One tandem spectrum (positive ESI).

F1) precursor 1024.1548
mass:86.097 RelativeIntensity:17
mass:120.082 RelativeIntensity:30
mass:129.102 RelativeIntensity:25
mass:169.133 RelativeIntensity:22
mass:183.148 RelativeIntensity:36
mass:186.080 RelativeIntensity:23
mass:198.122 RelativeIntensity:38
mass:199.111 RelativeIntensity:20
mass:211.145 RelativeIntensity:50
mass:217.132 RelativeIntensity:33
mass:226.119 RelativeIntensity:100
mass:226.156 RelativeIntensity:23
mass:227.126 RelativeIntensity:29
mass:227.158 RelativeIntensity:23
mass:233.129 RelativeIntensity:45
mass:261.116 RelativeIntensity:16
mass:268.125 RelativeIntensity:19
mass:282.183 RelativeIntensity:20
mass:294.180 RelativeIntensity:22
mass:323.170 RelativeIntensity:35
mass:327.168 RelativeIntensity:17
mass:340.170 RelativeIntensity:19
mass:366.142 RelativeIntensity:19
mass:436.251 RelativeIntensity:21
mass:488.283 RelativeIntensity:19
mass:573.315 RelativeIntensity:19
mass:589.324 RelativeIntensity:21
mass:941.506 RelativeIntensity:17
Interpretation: By mass alone: 86.097 C5H12N+. Commonly read as 86.097 (leucine or isoleucine immonium), though other structures fit. Observed at 311 s.

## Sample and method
Organism: Homo sapiens
Mass spectrometer: maXis
Study design: Human breast milk was extracted with different solvents to compare extraction efficiency for untargeted metabolomics. Runs include blanks, dilution tests and solvent screen samples.
Preparation in this study: Breast milk extracted with different solvents; C18 reversed-phase UHPLC, Bruker maXis Impact, positive mode LC-MS/MS.
Material: breast milk
Method: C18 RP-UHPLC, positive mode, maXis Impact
Dataset: Breast Milk metabolomics - Solvent Screen
